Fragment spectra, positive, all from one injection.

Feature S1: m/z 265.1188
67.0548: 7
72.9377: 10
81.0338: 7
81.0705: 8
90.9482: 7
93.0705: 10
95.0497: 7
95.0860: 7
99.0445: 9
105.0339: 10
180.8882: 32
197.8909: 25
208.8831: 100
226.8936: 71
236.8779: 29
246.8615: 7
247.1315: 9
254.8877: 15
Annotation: Ion formula C13H17N2O4+; adduct and structure open. This scan alone may not settle the call. Much of the strong signal is not assigned to this ion. Retention 0.2 min.

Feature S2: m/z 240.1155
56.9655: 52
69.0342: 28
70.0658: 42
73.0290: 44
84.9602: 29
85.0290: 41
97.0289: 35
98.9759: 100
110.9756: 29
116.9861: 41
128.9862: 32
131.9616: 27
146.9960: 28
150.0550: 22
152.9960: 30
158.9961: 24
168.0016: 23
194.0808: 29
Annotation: Probably not a sample metabolite as such: calcium adduct ion, CaC10H20N2O2+. (p = 0.69). Retention 0.3 min.

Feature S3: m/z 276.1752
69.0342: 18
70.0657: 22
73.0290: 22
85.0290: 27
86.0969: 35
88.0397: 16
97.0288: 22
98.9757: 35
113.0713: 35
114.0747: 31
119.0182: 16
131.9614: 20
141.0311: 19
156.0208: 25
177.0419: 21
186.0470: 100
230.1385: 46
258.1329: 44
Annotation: Reads as inorganic or metal-containing ion. This scan alone may not settle the call. (p = 0.78). Retention 0.3 min.

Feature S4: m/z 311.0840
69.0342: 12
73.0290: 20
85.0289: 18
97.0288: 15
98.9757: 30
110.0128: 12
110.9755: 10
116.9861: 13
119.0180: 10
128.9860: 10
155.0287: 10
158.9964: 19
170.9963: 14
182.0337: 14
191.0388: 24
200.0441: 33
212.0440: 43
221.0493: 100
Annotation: Probably not a sample metabolite as such: calcium adduct ion, CaC10H23O6S+. (p = 0.70). Retention 0.3 min.

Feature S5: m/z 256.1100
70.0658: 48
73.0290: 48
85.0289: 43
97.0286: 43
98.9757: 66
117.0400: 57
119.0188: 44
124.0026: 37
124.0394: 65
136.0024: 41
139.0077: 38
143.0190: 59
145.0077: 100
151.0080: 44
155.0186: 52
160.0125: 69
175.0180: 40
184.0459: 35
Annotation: Reads as inorganic or metal-containing ion. This scan alone may not settle the call. (p = 0.78). Retention 0.3 min.

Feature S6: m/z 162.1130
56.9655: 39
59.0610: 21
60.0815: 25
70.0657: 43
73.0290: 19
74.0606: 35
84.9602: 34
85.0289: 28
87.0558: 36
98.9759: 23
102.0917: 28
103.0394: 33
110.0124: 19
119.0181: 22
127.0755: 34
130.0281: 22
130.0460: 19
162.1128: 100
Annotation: Best ion formula, uncertain: C7H16NO3+. Retention 0.6 min.

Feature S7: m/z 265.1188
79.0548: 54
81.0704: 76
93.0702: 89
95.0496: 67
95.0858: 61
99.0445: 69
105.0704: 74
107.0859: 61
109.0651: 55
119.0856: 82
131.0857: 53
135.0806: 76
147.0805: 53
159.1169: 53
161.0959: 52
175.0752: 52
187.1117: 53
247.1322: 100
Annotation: Ion formula C13H17N2O4+; adduct and structure open. Class: Carboxylic acids and derivatives. This scan alone may not settle the call. (p = 0.98). Retention 1.2 min.
Fragment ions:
  79.0548 C6H7+
  81.0704 C6H9+
  93.0702 C7H9+
  95.0496 C6H7O+
  95.0858 C7H11+
  99.0445 C5H7O2+
  105.0704 C8H9+
  107.0859 C8H11+
  109.0651 C7H9O+
  119.0856 C9H11+
  131.0857 C10H11+
  135.0806 C9H11O+
  147.0805 C10H11O+
  159.1169 C12H15+
  161.0959 C11H13O+
  175.0752 C11H11O2+ (C2H6N2O2 lost)

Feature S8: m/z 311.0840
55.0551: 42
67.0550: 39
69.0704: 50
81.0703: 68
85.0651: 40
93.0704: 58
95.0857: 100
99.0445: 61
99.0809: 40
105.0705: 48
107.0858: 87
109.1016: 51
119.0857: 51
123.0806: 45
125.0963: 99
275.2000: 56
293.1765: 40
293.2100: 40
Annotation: Small ions: 119.0857 C9H11+, 109.1016 C8H13+, 107.0858 C8H11+, 105.0705 C8H9+, 95.0857 C7H11+, 93.0704 C7H9+, 81.0703 C6H9+, 69.0704 C5H9+, 67.0550 C5H7+, 55.0551 C4H7+. No formula scored well. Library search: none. Retention 1.3 min.

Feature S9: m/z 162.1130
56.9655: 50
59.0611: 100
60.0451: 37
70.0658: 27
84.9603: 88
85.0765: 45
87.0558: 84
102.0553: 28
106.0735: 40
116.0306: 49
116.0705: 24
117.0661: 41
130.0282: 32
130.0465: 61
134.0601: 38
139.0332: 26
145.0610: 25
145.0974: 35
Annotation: Best ion formula, uncertain: C7H16NO3+. Much of the strong signal is not assigned to this ion. Retention 1.4 min.

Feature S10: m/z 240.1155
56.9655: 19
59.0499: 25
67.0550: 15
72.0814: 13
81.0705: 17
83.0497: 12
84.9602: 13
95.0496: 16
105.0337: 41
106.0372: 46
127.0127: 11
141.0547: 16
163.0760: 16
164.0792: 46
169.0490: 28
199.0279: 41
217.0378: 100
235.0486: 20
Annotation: Small ions: 83.0497 C5H7O+, 81.0705 C6H9+, 72.0814 C4H10N+, 67.0550 C5H7+, 59.0499 C3H7O+. No formula scored well. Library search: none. Retention 1.6 min.

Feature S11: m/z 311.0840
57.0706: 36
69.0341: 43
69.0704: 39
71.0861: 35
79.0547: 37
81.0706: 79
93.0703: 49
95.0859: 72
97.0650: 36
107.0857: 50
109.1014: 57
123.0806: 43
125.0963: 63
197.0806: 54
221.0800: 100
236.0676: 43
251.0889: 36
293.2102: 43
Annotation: Probably not a sample metabolite as such: calcium adduct ion, CaC16H17NO3+. This scan alone may not settle the call. (p = 0.72). Retention 1.7 min.

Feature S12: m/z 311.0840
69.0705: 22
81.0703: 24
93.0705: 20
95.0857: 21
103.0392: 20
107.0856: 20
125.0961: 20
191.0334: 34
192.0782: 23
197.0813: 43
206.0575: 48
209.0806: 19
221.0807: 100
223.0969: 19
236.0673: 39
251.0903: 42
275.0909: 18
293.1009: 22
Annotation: Probably not a sample metabolite as such: calcium adduct ion, CaC16H17NO3+. This scan alone may not settle the call. (p = 0.72). Retention 2.0 min.

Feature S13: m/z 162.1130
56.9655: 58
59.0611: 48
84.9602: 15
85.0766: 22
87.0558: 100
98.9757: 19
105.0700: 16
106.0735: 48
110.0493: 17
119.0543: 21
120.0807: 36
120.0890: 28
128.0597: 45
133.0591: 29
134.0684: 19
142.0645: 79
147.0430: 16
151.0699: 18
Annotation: Ion formula C7H16NO3+; adduct and structure open. This scan alone may not settle the call. Much of the strong signal is not assigned to this ion. Retention 2.6 min.

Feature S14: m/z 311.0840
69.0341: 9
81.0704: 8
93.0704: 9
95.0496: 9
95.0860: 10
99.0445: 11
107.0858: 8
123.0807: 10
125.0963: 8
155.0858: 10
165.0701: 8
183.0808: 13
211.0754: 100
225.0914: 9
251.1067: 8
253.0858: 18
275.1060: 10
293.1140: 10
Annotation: Reads as metal adduct ion. (p = 0.51). Retention 2.6 min.

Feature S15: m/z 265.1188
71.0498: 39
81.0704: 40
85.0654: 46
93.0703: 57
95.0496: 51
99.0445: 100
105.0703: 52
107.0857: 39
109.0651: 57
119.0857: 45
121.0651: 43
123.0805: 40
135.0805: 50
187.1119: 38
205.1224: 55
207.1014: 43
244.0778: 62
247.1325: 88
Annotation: Likely Phenylacetylglutamine, NC(=O)CCC(NC(=O)Cc1ccccc1)C(=O)O (C13H16N2O4, [M+H]+). Class: Carboxylic acids and derivatives. This scan alone may not settle the call. (p = 0.73). Retention 2.6 min.
Chance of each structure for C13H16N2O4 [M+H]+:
  73% Phenylacetylglutamine, NC(=O)CCC(NC(=O)Cc1ccccc1)C(=O)O
  27% none of these
Fragment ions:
  71.0498 C4H7O+
  81.0704 C6H9+
  85.0654 C5H9O+
  93.0703 C7H9+ (piece *Cc1ccccc1)
  95.0496 C6H7O+
  99.0445 C5H7O2+
  105.0703 C8H9+
  107.0857 C8H11+
  109.0651 C7H9O+
  119.0857 C9H11+
  121.0651 C8H9O+ (piece *C(=O)Cc1ccccc1)
  123.0805 C8H11O+
  135.0805 C9H11O+
  207.1014 C12H15O3+ (CH2N2O lost)

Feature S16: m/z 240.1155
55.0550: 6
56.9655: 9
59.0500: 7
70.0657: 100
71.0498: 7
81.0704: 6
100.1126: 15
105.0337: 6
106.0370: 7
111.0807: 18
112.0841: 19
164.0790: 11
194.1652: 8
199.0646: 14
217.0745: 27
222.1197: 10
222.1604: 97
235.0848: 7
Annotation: Small ions: 100.1126 C6H14N+, 81.0704 C6H9+, 71.0498 C4H7O+, 70.0657 C4H8N+, 59.0500 C3H7O+, 55.0550 C4H7+. Possible markers: 70.0657 (proline immonium). No formula scored well. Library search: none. Retention 2.9 min.

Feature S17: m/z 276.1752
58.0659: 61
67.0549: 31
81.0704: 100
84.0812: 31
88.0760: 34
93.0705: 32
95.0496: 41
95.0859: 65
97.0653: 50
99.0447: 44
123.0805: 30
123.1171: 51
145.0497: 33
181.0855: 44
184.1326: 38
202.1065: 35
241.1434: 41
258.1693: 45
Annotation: Ranked ion formulas (unconfirmed): C20H22N+ (43% of fragment height). If right, neutral C20H21N, [M+H]+. If C20H22N+: main product ions: 123.1171 C9H15+, 95.0859 C7H11+, 93.0705 C7H9+, 84.0812 C5H10N+, 81.0704 C6H9+, 67.0549 C5H7+, 58.0659 C3H8N+. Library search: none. Retention 2.9 min.

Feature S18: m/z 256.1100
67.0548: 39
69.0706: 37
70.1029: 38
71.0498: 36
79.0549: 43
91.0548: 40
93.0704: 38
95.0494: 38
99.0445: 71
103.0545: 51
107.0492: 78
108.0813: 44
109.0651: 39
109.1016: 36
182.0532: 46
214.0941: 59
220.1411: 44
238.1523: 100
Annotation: Small ions: 109.1016 C8H13+, 108.0813 C7H10N+, 103.0545 C8H7+, 93.0704 C7H9+, 91.0548 C7H7+, 79.0549 C6H7+, 71.0498 C4H7O+, 69.0706 C5H9+, 67.0548 C5H7+. Possible markers: 91.0548 (benzyl or tropylium). No formula scored well. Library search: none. Retention 3.0 min.

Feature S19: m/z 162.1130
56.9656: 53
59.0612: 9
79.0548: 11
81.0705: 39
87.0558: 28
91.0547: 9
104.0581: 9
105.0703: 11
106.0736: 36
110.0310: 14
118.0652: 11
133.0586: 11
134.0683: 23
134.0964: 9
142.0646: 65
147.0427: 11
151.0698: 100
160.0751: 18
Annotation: Best ion formula, uncertain: C7H16NO3+. Much of the strong signal is not assigned to this ion. Retention 3.3 min.

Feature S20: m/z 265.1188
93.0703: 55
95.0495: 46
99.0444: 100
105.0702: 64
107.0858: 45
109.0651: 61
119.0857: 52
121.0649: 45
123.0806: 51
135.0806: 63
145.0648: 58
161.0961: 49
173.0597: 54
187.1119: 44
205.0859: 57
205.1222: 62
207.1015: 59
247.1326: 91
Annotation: Likely Phenylacetylglutamine, NC(=O)CCC(NC(=O)Cc1ccccc1)C(=O)O (C13H16N2O4, [M+H]+). Class: Carboxylic acids and derivatives. This scan alone may not settle the call. (p = 0.75). Retention 3.4 min.
Chance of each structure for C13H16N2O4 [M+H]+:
  75% Phenylacetylglutamine, NC(=O)CCC(NC(=O)Cc1ccccc1)C(=O)O
  25% none of these
Fragment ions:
  93.0703 C7H9+ (piece *Cc1ccccc1)
  95.0495 C6H7O+
  99.0444 C5H7O2+
  105.0702 C8H9+
  107.0858 C8H11+
  109.0651 C7H9O+
  119.0857 C9H11+
  121.0649 C8H9O+ (piece *C(=O)Cc1ccccc1)
  123.0806 C8H11O+
  135.0806 C9H11O+
  145.0648 C10H9O+
  161.0961 C11H13O+
  173.0597 C11H9O2+ (C2H8N2O2 lost)
  205.0859 C12H13O3+ (CH4N2O lost)
  207.1015 C12H15O3+ (CH2N2O lost)

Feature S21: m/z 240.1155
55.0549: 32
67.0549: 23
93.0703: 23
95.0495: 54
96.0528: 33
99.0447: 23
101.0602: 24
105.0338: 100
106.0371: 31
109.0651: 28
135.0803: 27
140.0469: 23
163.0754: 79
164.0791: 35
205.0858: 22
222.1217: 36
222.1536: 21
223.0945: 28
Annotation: Small ions: 93.0703 C7H9+, 67.0549 C5H7+, 55.0549 C4H7+. Ranked ion formulas (unconfirmed): C13H19ClNO+ (54% of fragment height). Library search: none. Retention 3.6 min.

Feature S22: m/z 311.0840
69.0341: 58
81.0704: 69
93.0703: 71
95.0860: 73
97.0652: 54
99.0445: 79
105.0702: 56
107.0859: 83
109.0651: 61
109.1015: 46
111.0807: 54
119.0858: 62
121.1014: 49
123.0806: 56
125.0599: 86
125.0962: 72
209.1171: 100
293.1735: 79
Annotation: [M+H]+ of C12H14N4O4S; probably Sulfadimethoxine, COc1cc(NS(=O)(=O)c2ccc(N)cc2)nc(OC)n1 or a near isomer. This scan alone may not settle the call. (p = 0.74). Retention 3.6 min.
Chance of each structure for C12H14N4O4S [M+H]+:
  31% Sulfadimethoxine, COc1cc(NS(=O)(=O)c2ccc(N)cc2)nc(OC)n1
  6% Sulfadoxine, COc1ncnc(NS(=O)(=O)c2ccc(N)cc2)c1OC
  5% sulphamoprine, COc1cc(OC)nc(NS(=O)(=O)c2ccc(N)cc2)n1
  58% none of these
Fragment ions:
  69.0341 C4H5O+
  81.0704 C6H9+
  93.0703 C7H9+
  95.0860 C7H11+
  97.0652 C6H9O+
  99.0445 C5H7O2+
  105.0702 C8H9+
  107.0859 C8H11+
  109.0651 C7H9O+
  109.1015 C8H13+
  111.0807 C7H11O+
  119.0858 C9H11+
  121.1014 C9H13+
  123.0806 C8H11O+
  125.0599 C7H9O2+
  125.0962 C8H13O+
  209.1171 C10H15N3O2+•

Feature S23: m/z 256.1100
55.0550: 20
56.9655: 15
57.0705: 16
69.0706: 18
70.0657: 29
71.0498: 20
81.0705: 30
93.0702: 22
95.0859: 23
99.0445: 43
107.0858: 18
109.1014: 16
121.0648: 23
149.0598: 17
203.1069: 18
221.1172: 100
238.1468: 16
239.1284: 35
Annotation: Best ion formula, uncertain: C13H19ClNO2+. This spectrum alone may not be enough to confirm it. (p = 0.54). Retention 3.7 min.
Chance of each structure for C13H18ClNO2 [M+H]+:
  12% Radafaxine, CC1NC(C)(C)COC1(O)c1cccc(Cl)c1
  3% hydroxybupropion, CC(NC(C)(C)CO)C(=O)c1cccc(Cl)c1
  85% none of these
Fragment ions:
  55.0550 C4H7+
  57.0705 C4H9+
  69.0706 C5H9+
  70.0657 C4H8N+
  71.0498 C4H7O+
  81.0705 C6H9+
  93.0702 C7H9+
  95.0859 C7H11+
  99.0445 C5H7O2+
  107.0858 C8H11+
  109.1014 C8H13+
  121.0648 C8H9O+
  149.0598 C9H9O2+

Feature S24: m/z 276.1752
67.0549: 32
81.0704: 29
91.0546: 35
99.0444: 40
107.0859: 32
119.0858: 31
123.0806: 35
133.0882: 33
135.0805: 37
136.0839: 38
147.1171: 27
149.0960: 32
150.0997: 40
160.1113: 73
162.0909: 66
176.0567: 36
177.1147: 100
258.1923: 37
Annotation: Best ion formula, uncertain: C20H22N+. This spectrum alone may not be enough to confirm it. Retention 3.8 min.

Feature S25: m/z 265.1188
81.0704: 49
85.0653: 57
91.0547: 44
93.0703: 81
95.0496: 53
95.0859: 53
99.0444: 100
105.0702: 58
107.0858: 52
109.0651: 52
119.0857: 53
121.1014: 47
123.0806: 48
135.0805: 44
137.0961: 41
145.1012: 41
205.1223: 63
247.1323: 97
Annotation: Likely Phenylacetylglutamine, NC(=O)CCC(NC(=O)Cc1ccccc1)C(=O)O (C13H16N2O4, [M+H]+). Class: Carboxylic acids and derivatives. This scan alone may not settle the call. (p = 0.84). Retention 3.9 min.
Chance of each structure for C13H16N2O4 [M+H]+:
  84% Phenylacetylglutamine, NC(=O)CCC(NC(=O)Cc1ccccc1)C(=O)O
  16% none of these
Fragment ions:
  81.0704 C6H9+
  85.0653 C5H9O+
  91.0547 C7H7+ benzyl/tropylium
  93.0703 C7H9+ (piece *Cc1ccccc1)
  95.0496 C6H7O+
  95.0859 C7H11+
  99.0444 C5H7O2+
  105.0702 C8H9+
  107.0858 C8H11+
  109.0651 C7H9O+
  119.0857 C9H11+
  121.1014 C9H13+
  123.0806 C8H11O+
  135.0805 C9H11O+
  137.0961 C9H13O+
  145.1012 C11H13+

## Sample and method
Source given for the study: chemicals
Acquired on: Q Exactive Plus
Preparation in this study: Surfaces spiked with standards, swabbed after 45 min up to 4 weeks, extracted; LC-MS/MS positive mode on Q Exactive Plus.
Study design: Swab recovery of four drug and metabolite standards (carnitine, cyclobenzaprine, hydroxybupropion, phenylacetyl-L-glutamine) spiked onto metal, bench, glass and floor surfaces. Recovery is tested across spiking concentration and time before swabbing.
Dose: 1 uM
Material: carnitine
Time: 45 min
Setting: Bench surface
Project: Swabbing Project Massive Documents data
